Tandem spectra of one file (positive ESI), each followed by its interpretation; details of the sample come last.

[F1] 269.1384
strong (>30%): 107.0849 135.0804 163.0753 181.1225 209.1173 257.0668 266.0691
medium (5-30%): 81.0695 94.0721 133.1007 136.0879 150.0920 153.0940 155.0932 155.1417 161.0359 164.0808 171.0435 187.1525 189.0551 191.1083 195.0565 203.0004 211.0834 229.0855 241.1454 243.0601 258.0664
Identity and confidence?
Best ion formula, uncertain: C14H21O5+. (p = 0.83). tR 335 s.

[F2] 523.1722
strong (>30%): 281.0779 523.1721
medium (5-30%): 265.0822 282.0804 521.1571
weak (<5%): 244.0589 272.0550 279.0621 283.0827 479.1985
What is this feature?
C30H28NaO7+; most likely C30H28O7 as [M+Na]+. No structure assigned. (p = 0.83). tR 354 s.

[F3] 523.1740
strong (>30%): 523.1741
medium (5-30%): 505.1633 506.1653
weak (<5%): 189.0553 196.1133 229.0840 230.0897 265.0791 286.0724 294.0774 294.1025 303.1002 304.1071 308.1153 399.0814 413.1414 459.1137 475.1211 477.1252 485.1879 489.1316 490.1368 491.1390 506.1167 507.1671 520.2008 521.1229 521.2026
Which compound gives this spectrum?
C30H28NaO7+; most likely C30H28O7 as [M+Na]+. No structure assigned. (p = 0.81). tR 339 s.

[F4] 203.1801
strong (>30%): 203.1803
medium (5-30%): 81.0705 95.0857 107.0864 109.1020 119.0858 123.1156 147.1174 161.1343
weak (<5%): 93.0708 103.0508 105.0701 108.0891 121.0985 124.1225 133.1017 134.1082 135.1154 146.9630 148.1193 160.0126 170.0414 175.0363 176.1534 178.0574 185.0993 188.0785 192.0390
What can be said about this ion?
C15H23+; most likely C15H24O as [M+H-H2O]+. No structure assigned. A better scan would help confirm this. (p = 0.88). tR 338 s.

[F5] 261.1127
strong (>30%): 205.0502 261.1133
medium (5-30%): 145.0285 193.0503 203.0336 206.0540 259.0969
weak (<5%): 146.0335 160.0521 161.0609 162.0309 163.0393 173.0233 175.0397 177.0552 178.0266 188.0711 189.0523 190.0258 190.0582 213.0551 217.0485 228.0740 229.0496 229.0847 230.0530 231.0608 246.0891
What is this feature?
Precursor loses C4H8 to 205.0502, C5H8 to 193.0503. tR 330 s.

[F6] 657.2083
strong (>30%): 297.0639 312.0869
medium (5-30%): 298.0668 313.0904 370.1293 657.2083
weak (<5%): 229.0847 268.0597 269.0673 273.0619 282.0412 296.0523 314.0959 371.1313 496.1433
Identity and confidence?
Ranked ion formulas (unconfirmed): C35H33N2O11+, score 0.09. tR 326 s.

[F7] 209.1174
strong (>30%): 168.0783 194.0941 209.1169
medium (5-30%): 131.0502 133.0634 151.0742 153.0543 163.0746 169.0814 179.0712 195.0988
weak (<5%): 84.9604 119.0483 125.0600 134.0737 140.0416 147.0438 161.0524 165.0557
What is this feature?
Tentatively Elemicin, C=CCc1cc(OC)c(OC)c(OC)c1 (C12H16O3, [M+H]+). Class: Phenol ethers. (p = 0.53). tR 309 s.
Candidates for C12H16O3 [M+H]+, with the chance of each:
  Elemicin, C=CCc1cc(OC)c(OC)c(OC)c1, p=53%
  gamma-Asarone, C=CCc1cc(OC)c(OC)cc1OC, p=15%
  1,2,3-trimethoxy-4-prop-2-enylbenzene, C=CCc1ccc(OC)c(OC)c1OC, p=5%
  none of these, p=27%

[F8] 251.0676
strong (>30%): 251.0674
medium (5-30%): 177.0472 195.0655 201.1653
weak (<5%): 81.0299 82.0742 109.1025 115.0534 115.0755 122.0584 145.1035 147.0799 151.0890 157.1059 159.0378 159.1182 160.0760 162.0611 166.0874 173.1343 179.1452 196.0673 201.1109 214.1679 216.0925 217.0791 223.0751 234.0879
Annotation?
Best ion formula, uncertain: C14H12NaO3+. Possibly formed in the source. tR 355 s.

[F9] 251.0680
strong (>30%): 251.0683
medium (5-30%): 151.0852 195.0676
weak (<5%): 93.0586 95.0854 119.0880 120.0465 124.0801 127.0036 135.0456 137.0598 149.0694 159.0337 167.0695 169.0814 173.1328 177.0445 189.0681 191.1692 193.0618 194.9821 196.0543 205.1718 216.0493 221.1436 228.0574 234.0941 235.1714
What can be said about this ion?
The ion is C14H12NaO3+. Another ion of the same compound would help confirm this. tR 356 s.

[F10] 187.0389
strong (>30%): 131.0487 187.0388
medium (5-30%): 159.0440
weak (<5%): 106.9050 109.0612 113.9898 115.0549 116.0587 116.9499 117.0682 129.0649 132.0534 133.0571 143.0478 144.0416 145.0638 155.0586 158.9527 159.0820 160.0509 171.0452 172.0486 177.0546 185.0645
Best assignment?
Tentatively angelicin, O=c1ccc2ccc3occc3c2o1 or a related isomer (C11H6O3, [M+H]+). A better scan would help confirm this. (p = 0.54). tR 327 s.
Candidates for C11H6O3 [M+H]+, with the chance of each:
  O=c1cc2ccoc3ccoc(c1)c23, p=4%
  angelicin, O=c1ccc2ccc3occc3c2o1, p=4%
  furo[2,3-g]chromen-6-one, O=c1ccc2cc3occc3cc2o1, p=3%
  Psoralen, O=c1ccc2cc3ccoc3cc2o1, p=3%
  Bakuchicin, O=c1ccc2c(ccc3ccoc32)o1, p=3%
  none of these, p=83%

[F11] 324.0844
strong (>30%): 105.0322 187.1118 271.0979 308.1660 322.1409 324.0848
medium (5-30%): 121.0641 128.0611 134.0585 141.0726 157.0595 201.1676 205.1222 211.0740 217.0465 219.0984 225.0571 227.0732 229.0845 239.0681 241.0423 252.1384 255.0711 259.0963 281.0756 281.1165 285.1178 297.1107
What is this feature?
The ion is C16H15NNaO5+. Another ion of the same compound would help confirm this. tR 316 s.

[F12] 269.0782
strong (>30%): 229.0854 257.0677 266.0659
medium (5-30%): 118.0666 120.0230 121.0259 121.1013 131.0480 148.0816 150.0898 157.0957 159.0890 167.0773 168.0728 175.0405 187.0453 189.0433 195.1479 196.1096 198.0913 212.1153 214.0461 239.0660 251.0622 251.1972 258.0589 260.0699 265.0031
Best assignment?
Best ion formula, uncertain: C14H14NaO4+. Some main peaks are unassigned, so the spectrum may be mixed. tR 323 s.

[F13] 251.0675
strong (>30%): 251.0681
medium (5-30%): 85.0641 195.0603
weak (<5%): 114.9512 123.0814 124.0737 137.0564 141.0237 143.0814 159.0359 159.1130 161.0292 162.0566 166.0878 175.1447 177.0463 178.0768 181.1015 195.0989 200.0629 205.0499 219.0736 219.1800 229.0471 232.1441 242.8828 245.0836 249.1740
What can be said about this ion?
Best ion formula, uncertain: C14H12NaO3+. Possibly formed in the source. tR 354 s.

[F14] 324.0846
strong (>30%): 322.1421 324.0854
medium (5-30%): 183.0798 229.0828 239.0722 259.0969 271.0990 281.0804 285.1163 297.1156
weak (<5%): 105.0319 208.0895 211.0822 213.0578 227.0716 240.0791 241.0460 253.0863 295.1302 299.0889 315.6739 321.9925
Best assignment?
Best ion formula, uncertain: C16H15NNaO5+. Another ion of the same compound would help confirm this. Some main peaks are unassigned, so the spectrum may be mixed. tR 314 s.

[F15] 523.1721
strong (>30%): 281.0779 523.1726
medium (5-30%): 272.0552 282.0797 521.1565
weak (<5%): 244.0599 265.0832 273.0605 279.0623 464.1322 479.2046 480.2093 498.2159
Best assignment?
Best ion formula, uncertain: C30H28NaO7+. tR 355 s.

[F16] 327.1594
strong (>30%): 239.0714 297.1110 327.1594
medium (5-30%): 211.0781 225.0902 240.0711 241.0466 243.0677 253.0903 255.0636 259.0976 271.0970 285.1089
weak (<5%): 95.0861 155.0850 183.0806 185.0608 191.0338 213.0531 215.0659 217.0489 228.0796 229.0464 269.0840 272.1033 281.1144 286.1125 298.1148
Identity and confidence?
The ion is C20H23O4+. A better scan would help confirm this. tR 312 s.

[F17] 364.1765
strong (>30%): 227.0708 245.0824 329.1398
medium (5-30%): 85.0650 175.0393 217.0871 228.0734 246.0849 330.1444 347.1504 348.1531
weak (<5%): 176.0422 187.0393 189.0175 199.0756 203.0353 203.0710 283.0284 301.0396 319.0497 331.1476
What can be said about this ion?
Best ion formula, uncertain: C19H26NO6+. Another ion of the same compound would help confirm this. tR 351 s.

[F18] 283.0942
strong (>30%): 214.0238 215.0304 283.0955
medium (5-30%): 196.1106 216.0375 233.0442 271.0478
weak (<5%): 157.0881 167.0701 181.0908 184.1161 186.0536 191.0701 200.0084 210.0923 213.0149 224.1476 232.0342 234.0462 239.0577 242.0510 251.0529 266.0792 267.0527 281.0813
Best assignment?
Ranked ion formulas (unconfirmed): C10H20O7P+, score 0.20. Precursor loses C5H8 to 215.0304. tR 327 s.

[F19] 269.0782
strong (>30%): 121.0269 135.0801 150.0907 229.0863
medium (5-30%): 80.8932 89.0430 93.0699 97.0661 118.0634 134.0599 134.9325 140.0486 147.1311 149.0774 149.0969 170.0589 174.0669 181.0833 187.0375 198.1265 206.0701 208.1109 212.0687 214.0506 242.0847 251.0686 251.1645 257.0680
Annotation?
Best ion formula, uncertain: C14H14NaO4+. A better scan would help confirm this. tR 326 s.

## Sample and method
Species: Citrus sinensis
Mass spectrometer: maXis 4G
Preparation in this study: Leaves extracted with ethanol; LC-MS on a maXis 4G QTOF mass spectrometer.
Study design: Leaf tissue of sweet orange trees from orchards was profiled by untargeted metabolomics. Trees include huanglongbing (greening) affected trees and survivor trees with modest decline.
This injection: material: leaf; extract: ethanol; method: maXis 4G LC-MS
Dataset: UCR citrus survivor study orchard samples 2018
